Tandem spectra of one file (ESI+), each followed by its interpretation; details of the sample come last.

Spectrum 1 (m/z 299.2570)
57.0703	26 "C4H9+"
69.0701	62 "C5H9+"
81.0700	66 "C6H9+"
83.0856	70 "C6H11+"
95.0855	76 "C7H11+"
97.1011	66 "C7H13+"
107.0855	32 "C8H11+"
109.1013	57 "C8H13+"
119.0855	30 "C9H11+"
121.1013	33 "C9H13+"
133.1013	48 "C10H13+"
135.1169	47 "C10H15+"
147.1169	50 "C11H15+"
149.1325	32 "C11H17+"
161.1346	33
173.1326	30
245.2260	35 "C18H29+"
283.2409	100
Call: C18H35O3+; most likely C18H34O3 as [M+H]+. No structure assigned. Likely class: Fatty Acyls. RT = 323 s

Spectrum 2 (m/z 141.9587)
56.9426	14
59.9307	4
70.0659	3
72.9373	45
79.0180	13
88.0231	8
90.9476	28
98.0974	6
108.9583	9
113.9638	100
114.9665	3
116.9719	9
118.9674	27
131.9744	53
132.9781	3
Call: Likely inorganic or metal-containing ion. RT = 323 s

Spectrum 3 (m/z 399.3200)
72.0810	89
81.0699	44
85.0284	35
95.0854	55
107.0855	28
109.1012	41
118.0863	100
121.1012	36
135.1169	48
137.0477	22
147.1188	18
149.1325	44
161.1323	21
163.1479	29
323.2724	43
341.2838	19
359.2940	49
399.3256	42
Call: By mass alone: 163.1479 C12H19+, 161.1323 C12H17+, 149.1325 C11H17+, 135.1169 C10H15+, 121.1012 C9H13+, 118.0863 C5H12NO2+, 109.1012 C8H13+, 107.0855 C8H11+, 95.0854 C7H11+, 85.0284 C4H5O2+, 81.0699 C6H9+, 72.0810 C4H10N+. Tentative formulas, best first: C22H43N2O4+ 0.18. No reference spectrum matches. RT = 324 s

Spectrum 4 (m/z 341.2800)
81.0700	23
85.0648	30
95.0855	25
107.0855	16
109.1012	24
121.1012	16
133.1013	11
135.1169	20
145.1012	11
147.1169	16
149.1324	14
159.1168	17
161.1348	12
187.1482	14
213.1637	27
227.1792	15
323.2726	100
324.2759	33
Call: By mass alone: 149.1324 C11H17+, 147.1169 C11H15+, 135.1169 C10H15+, 133.1013 C10H13+, 121.1012 C9H13+, 109.1012 C8H13+, 107.0855 C8H11+, 95.0855 C7H11+, 81.0700 C6H9+. Formula: undetermined. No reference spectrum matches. RT = 325 s

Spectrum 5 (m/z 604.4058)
57.0703	14 "C4H9+"
59.0495	6 "C3H7O+"
71.0857	27 "C5H11+"
85.1011	17 "C6H13+"
87.0440	65 "C4H7O2+"
89.0596	24 "C4H9O2+"
103.0389	100 "C4H7O3+"
121.0648	17 "C8H9O+"
131.0704	24 "C6H11O3+"
133.0860	14 "C6H13O3+"
135.0806	6 "C9H11O+"
147.0671	10
165.0907	13 "C10H13O2+"
175.0965	14 "C8H15O4+"
177.1296	5
247.2052	13 "C17H27O+"
291.2310	20 "C19H31O2+"
447.3466	6 "C28H47O4+"
Call: [M+NH4]+ of C31H54O10; a weak lead is CCCCCCCCCc1ccc(OCCOCCOCCOCCOCCOCCOCCOCC(=O)O)cc1 or something close to it. Likely class: Phenol ethers. RT = 326 s.
Ranked candidates for C31H54O10 [M+NH4]+: 0.39 CCCCCCCCCc1ccc(OCCOCCOCCOCCOCCOCCOCCOCC(=O)O)cc1 | 0.05 CCC(C)CCC(CC)c1ccc(OCCOCCOCCOCCOCCOCCOCCOCC(=O)O)cc1 | 0.03 CCCCCCC(C)(C)c1ccc(OCCOCCOCCOCCOCCOCCOCCOCC(=O)O)cc1 (in silico) | 0.53 none of these

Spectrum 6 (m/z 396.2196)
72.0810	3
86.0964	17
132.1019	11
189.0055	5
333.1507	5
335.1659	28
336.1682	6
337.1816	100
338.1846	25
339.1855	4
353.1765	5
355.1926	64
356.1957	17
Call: Tentative formulas, best first: C21H34NO4S+ 0.65. Top candidate: [M+H]+ of C21H33NO4S. Assuming C21H34NO4S+: assigned ions: 355.1926 C19H31O4S+, 353.1765 C19H29O4S+, 337.1816 C19H29O3S+, 335.1659 C19H27O3S+, 333.1507 C19H25O3S+, 132.1019 C6H14NO2+, 86.0964 C5H12N+. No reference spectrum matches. RT = 328 s

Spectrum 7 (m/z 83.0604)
55.0547	3
56.0499	100 "C3H6N+"
57.0532	4
83.0604	47 "C4H7N2+ (precursor)"
Call: C4H7N2+; most likely C4H6N2 as [M+H]+. No structure assigned. RT = 328 s.
Ranked candidates for C4H6N2 [M+H]+: 0.15 Fomepizole, Cc1cn[nH]c1 | 0.08 4-methylimidazole, Cc1cnc[nH]1 | 0.08 1-Methylimidazole, Cn1ccnc1 | 0.04 2-Methylimidazole, Cc1ncc[nH]1 | 0.65 none of these

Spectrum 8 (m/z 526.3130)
57.0703	21 "C4H9+"
60.0447	12 "C2H6NO+"
71.0857	20 "C5H11+"
85.1011	14 "C6H13+"
86.0964	18 "C5H12N+"
88.0392	87 "C3H6NO2+"
95.0854	14 "C7H11+"
98.9840	15 "H4O4P+"
104.1069	83 "C5H14NO+"
105.1102	21
106.0498	43 "C3H8NO3+"
155.0102	46 "C3H8O5P+"
173.0208	10 "C3H10O6P+"
184.0733	85 "C5H15NO4P+"
185.0768	25
341.3045	100 "C21H41O3+"
342.3078	29
421.2708	13 "C21H42O6P+"
Call: A weak lead: LPS 18:0, C24H48NO9P, [M+H]+. A better scan would help confirm this. RT = 328 s

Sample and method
Organism: Mus musculus
Mass spectrometer: Q Exactive
Sample: method: RPLC positive mode Q Exactive; medium: high-fat diet; genotype: Ldlr knockout; material: feces; health: obstructive sleep apnea model; time: age 12.5 weeks; treatment: intermittent hypoxia and hypercapnia
Project: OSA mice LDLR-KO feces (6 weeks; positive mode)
